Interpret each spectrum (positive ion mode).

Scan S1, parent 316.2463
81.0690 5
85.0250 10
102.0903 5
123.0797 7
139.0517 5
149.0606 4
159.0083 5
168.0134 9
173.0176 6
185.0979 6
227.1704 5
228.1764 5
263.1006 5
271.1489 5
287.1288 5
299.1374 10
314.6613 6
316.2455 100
Tentative composition C17H34NO4+. This scan alone may not settle the call. Eluted at 6.4 min.

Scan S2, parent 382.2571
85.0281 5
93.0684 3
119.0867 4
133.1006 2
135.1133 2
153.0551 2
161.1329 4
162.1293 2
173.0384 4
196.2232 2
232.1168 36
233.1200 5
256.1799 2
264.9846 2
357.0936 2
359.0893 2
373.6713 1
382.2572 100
C21H36NO5+; most likely C21H35NO5 as [M+H]+. No structure assigned. This scan alone may not settle the call. Confidence 0.72. Eluted at 6.4 min.
Peaks: 85.0281 C4H5O2+; 93.0684 C7H9+; 133.1006 C10H13+; 232.1168 C10H18NO5+; 382.2572 precursor

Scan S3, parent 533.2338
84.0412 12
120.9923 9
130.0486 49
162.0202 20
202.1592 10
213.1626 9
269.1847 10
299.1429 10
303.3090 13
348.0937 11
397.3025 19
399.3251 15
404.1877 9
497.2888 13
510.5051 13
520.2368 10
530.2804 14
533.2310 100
Neutral losses: C5H7NO3 to 404.1877. Fragments with one fitting formula: 130.0486 C5H8NO3+. Eluted at 6.5 min.

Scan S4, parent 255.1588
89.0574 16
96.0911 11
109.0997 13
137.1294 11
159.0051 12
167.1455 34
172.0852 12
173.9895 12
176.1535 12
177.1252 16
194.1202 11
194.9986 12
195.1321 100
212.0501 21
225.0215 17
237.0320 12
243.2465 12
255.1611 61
Neutral losses: C6H10O4 to 109.0997. Fragments with one fitting formula: 109.0997 C8H13+. Eluted at 6.5 min.

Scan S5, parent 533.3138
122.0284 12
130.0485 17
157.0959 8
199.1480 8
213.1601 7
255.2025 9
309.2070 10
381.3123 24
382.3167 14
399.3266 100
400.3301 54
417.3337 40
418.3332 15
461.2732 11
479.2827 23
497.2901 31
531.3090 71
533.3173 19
Composition C27H49O8S+; not identified further. This scan alone may not settle the call. Eluted at 6.6 min.

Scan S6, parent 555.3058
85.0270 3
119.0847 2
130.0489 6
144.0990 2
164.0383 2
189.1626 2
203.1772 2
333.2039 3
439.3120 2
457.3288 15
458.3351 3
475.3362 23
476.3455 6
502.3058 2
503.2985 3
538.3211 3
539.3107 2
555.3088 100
Neutral losses: HPO3 to 475.3362, H3PO4 to 457.3288. Fragments with one fitting formula: 130.0489 C5H8NO3+, 119.0847 C9H11+. Eluted at 6.6 min.

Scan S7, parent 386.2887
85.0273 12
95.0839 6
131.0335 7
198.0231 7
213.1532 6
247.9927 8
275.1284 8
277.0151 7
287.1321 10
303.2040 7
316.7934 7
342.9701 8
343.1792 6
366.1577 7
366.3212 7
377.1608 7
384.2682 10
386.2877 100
Tentative composition C21H40NO5+. Eluted at 6.7 min.

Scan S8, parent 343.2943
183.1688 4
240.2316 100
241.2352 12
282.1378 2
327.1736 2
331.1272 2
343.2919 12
Tentative composition C19H39N2O3+. This scan alone may not settle the call. Confidence 0.89. Eluted at 6.7 min.
Peaks: 240.2316 C15H30NO+; 343.2919 precursor

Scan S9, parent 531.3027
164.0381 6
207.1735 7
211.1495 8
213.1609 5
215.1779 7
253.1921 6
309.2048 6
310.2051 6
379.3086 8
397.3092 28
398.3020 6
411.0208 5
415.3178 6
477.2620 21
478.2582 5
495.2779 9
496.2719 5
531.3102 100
Neutral losses: 2 H2O to 495.2779. Eluted at 6.7 min.

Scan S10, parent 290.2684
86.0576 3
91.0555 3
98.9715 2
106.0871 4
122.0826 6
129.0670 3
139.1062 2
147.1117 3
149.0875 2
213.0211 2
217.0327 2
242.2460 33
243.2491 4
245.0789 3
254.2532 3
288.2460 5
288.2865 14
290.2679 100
Tentative composition C16H36NO3+. Eluted at 6.8 min.

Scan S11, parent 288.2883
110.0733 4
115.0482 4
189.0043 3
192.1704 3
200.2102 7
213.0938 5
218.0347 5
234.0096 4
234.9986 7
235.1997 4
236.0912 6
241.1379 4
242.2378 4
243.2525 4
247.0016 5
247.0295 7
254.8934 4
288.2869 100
Tentative composition C17H38NO2+. This scan alone may not settle the call. Eluted at 6.9 min.

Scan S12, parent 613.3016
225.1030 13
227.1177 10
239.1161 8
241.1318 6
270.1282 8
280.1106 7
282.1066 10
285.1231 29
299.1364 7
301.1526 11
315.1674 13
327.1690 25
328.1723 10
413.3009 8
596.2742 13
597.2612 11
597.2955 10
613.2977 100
Tentative composition C35H41N4O6+. Confidence 0.55. Eluted at 6.9 min.
Peaks: 239.1161 C15H15N2O+; 241.1318 C15H17N2O+; 270.1282 C11H18N4O4+•; 280.1106 C21H14N+; 282.1066 C12H16N3O5+; 299.1364 C17H19N2O3+; 301.1526 C17H21N2O3+; 315.1674 C18H23N2O3+; 596.2742 C35H38N3O6+ (NH3 lost); 597.2612 C34H37N4O6+ (CH4 lost); 613.2977 precursor
Possible structures for C35H40N4O6 [M+H]+ (probability): C=CC1=C(C)C(=C(C)c2[nH]c(C(C)c3[nH]c(C=C4NC(=O)C(C)=C4C=C)c(C)c3CCC(=O)O)c(CCC(=O)O)c2C)NC1=O (0.15); C=CC1=C(C)C(=O)NC1=Cc1[nH]c(Cc2[nH]c(C=C3NC(=O)C(C)=C3C=C)c(C)c2CC(C)C(=O)O)c(CC(C)C(=O)O)c1C (0.05); not listed (0.80)

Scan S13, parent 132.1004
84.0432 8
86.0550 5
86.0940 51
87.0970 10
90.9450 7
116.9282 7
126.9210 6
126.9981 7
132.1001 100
Composition C6H14NO2+; not identified further. This scan alone may not settle the call. Eluted at 6.9 min.

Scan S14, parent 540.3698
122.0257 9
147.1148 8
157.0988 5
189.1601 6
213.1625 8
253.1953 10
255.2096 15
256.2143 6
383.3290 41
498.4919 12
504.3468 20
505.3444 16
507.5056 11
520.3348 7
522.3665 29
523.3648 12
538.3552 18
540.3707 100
Tentative composition C30H54NO5S+. This scan alone may not settle the call. Confidence 0.74. Eluted at 6.9 min.
Peaks: 122.0257 C3H8NO2S+; 147.1148 C11H15+; 157.0988 C12H13+; 213.1625 C16H21+; 253.1953 C16H29S+; 255.2096 C19H27+; 504.3468 C30H50NO3S+ (2 H2O lost); 523.3648 C30H53NO4S+•; 540.3707 precursor

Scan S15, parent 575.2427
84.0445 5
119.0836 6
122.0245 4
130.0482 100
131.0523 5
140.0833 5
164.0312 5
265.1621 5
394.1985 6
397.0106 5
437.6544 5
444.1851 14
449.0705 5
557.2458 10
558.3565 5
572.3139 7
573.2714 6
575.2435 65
Fragments with one fitting formula: 130.0482 C5H8NO3+, 84.0445 C4H6NO+. Eluted at 7.0 min.

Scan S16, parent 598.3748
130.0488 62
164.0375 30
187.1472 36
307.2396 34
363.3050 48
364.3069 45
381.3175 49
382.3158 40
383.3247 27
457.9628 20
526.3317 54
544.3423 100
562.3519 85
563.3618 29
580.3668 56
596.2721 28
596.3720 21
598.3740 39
Neutral losses: 2 H2O to 562.3519, 3 H2O to 544.3423. Fragments with one fitting formula: 130.0488 C5H8NO3+. Eluted at 7.0 min.

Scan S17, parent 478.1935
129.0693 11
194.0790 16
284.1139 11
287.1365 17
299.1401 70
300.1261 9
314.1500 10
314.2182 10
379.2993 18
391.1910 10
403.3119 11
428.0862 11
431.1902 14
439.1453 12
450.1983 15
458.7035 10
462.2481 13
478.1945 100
Neutral losses: CO to 450.1983. Fragments with one fitting formula: 129.0693 C10H9+. Eluted at 7.1 min.

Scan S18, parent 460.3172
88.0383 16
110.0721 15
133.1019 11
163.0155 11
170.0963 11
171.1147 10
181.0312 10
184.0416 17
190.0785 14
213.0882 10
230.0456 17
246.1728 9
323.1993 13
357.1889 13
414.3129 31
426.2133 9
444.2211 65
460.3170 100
Fragments with one fitting formula: 88.0383 C3H6NO2+. Eluted at 7.1 min.

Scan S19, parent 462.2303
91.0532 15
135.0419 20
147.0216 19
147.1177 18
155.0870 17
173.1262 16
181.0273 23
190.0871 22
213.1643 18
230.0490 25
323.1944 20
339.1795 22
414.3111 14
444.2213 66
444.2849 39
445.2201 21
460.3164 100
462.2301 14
Fragments with one fitting formula: 91.0532 C7H7+. Commonly read as 91.0532 (benzyl or tropylium), though other structures fit. Eluted at 7.1 min.

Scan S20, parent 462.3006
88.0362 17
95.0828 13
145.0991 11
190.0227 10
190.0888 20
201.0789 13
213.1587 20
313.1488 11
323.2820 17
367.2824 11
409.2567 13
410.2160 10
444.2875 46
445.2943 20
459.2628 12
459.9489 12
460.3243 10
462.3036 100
Neutral losses: H2O to 444.2875. Eluted at 7.2 min.

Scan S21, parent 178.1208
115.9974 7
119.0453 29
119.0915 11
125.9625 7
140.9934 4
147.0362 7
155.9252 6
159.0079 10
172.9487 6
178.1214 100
Composition C11H16NO+; not identified further. This scan alone may not settle the call. Eluted at 7.2 min.

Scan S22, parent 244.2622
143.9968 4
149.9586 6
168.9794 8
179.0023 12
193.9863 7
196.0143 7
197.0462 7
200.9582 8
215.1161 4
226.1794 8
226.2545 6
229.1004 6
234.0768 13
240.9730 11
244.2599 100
Tentative composition C15H34NO+. This scan alone may not settle the call. Eluted at 7.2 min.

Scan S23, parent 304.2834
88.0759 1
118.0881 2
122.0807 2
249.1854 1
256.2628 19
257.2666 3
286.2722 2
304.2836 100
[M+H]+ of C17H37NO3; a weak lead is N,N-bis(2-hydroxyethyl)tridecan-1-amine oxide, CCCCCCCCCCCCC[N+]([O-])(CCO)CCO or something close to it. Confidence 0.52. Eluted at 7.2 min.
Peaks: 88.0759 C4H10NO+; 122.0807 C4H12NO3+; 256.2628 C16H34NO+ (CH4O2 lost); 286.2722 C17H36NO2+ (H2O lost); 304.2836 precursor
Possible structures for C17H37NO3 [M+H]+ (probability): N,N-bis(2-hydroxyethyl)tridecan-1-amine oxide, CCCCCCCCCCCCC[N+]([O-])(CCO)CCO (0.40); not listed (0.60)

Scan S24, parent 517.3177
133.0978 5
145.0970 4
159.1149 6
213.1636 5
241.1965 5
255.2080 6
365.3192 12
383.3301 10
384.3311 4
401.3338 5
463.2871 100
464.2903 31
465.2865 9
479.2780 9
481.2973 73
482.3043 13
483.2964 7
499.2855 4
C27H49O7S+; most likely C27H48O7S as [M+H]+. No structure assigned. Eluted at 7.3 min.

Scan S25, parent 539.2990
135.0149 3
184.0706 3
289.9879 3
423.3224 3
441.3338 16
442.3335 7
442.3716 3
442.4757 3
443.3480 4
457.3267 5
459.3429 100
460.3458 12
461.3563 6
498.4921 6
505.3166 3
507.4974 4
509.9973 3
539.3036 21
C27H48NaO7S+; most likely C27H48O7S as [M+Na]+. No structure assigned. This scan alone may not settle the call. Confidence 0.73. Eluted at 7.3 min.
Peaks: 457.3267 C27H46NaO4+ (H2O3S lost); 459.3429 C27H48NaO4+ (SO3 lost)

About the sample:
Sample origin: Mus musculus
Mass spectrometer: Bruker impact HD (Q-TOF)
Preparation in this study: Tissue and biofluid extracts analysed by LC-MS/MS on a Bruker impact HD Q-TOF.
Time: embryonic day 17.5
Dataset: Maternal and fetal metabolites during MIA (mouse) E17.5
MassIVE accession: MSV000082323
